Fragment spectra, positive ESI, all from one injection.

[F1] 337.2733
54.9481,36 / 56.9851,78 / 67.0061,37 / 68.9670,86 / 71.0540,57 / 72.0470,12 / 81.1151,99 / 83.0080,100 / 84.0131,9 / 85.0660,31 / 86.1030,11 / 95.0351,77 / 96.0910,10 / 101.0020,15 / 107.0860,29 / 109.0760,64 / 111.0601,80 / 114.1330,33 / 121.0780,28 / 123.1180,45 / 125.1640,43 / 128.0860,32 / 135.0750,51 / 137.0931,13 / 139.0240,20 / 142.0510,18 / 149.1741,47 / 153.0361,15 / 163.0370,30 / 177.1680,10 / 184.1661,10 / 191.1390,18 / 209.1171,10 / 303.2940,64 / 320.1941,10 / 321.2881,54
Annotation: Best ion formula, uncertain: C21H37O3+. This scan alone may not settle the call. Much of the strong signal is not assigned to this ion. It comes off at 28.5 min.

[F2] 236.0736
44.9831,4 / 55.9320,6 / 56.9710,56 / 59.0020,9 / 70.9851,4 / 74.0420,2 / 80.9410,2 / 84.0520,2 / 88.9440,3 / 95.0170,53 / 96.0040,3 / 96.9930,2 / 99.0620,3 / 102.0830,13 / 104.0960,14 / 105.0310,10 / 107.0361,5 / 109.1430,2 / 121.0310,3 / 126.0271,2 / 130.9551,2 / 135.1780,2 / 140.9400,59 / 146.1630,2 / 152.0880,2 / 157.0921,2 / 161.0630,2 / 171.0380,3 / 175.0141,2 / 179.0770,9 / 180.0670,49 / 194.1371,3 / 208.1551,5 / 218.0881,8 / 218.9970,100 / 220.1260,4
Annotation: Best ion formula, uncertain: C12H14NO2S+. This scan alone may not settle the call. Much of the strong signal is not assigned to this ion. It comes off at 28.5 min.

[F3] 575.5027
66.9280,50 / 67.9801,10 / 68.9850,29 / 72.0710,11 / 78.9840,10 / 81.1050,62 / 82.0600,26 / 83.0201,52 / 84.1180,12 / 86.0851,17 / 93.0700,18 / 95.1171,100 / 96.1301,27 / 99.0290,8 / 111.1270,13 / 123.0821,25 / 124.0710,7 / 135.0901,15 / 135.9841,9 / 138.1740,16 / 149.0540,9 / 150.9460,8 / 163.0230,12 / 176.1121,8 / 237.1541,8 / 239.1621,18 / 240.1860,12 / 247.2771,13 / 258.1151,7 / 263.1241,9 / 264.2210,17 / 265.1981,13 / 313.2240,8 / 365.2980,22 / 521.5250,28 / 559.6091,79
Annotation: Ion formula C37H67O4+; adduct and structure open. This scan alone may not settle the call. Much of the strong signal is not assigned to this ion. It comes off at 28.5 min.

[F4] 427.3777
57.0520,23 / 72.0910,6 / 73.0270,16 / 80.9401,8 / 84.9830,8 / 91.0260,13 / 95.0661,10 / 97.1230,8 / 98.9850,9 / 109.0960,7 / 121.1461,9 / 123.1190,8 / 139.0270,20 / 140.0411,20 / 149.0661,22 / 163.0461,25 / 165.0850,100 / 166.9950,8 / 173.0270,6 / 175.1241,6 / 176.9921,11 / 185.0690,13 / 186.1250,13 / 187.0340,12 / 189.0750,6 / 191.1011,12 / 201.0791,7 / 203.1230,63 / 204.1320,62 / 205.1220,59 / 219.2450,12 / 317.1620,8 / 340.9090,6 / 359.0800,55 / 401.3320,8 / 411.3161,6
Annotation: Ion formula C26H51O4+; adduct and structure open. This scan alone may not settle the call. Much of the strong signal is not assigned to this ion. It comes off at 28.5 min.

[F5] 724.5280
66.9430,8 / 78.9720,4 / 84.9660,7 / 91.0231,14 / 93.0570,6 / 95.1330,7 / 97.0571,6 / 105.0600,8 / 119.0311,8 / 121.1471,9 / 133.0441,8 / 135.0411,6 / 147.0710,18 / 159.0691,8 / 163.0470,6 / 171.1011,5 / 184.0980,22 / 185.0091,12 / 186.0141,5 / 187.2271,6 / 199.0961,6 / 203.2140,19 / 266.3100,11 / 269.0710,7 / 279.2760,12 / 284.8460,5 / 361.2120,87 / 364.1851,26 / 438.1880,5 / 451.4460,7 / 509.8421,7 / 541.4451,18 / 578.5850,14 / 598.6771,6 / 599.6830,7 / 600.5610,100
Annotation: Best ion formula, uncertain: C41H75NO7P+. This scan alone may not settle the call. Confidence 0.72. It comes off at 28.5 min.
Fragment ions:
  361.2120 C18H34O5P+
  199.0961 C10H15O4+
  171.1011 C9H15O3+

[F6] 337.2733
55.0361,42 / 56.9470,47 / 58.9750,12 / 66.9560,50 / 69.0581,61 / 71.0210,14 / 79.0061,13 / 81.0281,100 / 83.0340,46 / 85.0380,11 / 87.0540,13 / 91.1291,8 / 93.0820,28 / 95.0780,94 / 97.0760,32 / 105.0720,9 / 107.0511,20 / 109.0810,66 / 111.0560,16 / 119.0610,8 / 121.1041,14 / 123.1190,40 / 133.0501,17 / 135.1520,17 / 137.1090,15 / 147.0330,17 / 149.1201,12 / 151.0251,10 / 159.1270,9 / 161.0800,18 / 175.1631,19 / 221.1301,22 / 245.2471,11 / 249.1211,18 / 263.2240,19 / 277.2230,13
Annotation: Ion formula C21H37O3+; adduct and structure open. This scan alone may not settle the call. Much of the strong signal is not assigned to this ion. It comes off at 28.5 min.

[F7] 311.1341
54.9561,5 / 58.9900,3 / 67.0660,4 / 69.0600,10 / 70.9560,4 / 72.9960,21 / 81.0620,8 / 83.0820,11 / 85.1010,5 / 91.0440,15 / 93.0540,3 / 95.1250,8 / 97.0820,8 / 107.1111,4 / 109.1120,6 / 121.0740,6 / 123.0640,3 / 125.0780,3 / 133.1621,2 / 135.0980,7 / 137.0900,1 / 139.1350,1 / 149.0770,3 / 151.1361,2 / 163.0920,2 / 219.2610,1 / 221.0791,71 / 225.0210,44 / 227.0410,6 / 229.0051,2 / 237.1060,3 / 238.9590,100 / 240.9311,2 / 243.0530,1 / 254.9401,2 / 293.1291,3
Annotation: Likely metal adduct ion. This scan alone may not settle the call. Confidence 0.85. It comes off at 28.5 min.

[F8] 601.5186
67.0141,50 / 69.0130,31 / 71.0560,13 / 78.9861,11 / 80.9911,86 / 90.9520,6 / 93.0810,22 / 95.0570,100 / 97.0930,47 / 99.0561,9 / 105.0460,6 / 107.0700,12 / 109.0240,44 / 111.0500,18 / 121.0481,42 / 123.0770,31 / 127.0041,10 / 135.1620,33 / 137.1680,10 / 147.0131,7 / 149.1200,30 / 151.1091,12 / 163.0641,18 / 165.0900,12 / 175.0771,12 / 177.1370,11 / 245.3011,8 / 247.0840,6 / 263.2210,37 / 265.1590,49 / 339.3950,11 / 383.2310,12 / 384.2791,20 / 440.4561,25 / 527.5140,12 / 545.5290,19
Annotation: Ion formula C39H69O4+; adduct and structure open. This scan alone may not settle the call. It comes off at 28.5 min.

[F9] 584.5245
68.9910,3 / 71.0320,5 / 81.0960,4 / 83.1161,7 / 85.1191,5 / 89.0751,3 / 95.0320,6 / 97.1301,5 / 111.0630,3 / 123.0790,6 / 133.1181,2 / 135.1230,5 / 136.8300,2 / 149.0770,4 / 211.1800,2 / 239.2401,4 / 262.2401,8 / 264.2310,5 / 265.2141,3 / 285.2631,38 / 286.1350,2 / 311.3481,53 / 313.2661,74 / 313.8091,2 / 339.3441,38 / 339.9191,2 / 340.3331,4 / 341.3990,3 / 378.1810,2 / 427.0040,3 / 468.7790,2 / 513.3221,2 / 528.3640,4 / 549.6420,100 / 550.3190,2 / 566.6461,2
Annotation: Best ion formula, uncertain: C35H70NO5+. Much of the strong signal is not assigned to this ion. It comes off at 28.5 min.

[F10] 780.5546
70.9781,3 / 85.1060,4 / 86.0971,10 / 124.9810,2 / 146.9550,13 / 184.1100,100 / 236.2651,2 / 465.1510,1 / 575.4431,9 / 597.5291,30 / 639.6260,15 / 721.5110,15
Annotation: Probably PC 36:4;O, C44H80NO9P, as [M+H-H2O]+. Confidence 0.74. It comes off at 28.5 min.
Fragment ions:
  575.4431 C32H64O6P+
  184.1100 C6H19NO3P+
  86.0971 C5H12N+

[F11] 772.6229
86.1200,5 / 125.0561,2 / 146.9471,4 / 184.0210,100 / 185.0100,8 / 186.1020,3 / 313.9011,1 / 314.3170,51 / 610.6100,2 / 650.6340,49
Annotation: Best ion formula, uncertain: C44H87NO7P+. This scan alone may not settle the call. Much of the strong signal is not assigned to this ion. It comes off at 28.5 min.

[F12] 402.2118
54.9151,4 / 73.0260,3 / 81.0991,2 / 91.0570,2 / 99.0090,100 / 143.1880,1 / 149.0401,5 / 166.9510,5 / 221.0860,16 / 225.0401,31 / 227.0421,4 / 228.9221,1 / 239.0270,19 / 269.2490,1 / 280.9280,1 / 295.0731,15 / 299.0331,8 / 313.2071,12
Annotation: Likely siloxane background ion. This scan alone may not settle the call. Confidence 0.93. It comes off at 28.5 min.

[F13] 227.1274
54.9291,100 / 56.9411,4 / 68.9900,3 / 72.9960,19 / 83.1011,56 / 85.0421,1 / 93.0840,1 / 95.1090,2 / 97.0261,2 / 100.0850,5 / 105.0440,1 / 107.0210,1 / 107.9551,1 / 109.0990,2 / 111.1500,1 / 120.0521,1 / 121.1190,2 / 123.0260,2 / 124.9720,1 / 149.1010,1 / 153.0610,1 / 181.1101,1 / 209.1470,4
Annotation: Best ion formula, uncertain: C12H19O4+. This scan alone may not settle the call. Much of the strong signal is not assigned to this ion. It comes off at 28.5 min.

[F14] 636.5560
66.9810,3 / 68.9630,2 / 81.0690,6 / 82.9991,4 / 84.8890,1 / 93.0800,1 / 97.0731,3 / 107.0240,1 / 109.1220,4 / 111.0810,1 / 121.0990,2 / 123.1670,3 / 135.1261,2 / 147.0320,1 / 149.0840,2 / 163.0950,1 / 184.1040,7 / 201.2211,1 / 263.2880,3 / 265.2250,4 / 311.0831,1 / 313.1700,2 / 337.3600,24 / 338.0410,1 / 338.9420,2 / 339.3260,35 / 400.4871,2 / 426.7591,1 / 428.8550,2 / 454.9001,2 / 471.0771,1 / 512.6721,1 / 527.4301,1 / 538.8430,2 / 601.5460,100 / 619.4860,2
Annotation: Best ion formula, uncertain: C39H74NO5+. It comes off at 28.5 min.

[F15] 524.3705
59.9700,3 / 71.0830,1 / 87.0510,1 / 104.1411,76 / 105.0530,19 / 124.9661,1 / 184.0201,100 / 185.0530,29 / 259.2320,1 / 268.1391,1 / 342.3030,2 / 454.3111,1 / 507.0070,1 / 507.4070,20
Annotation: Best ion formula, uncertain: C26H55NO7P+. This scan alone may not settle the call. Much of the strong signal is not assigned to this ion. It comes off at 28.5 min.

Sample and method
Sample origin: Homo sapiens
Mass spectrometer: Orbitrap Eclipse
Sample metadata: method: MS/MS in quadrupole linear ion trap; material: plasma (NIST SRM 1950 reference material)
Study: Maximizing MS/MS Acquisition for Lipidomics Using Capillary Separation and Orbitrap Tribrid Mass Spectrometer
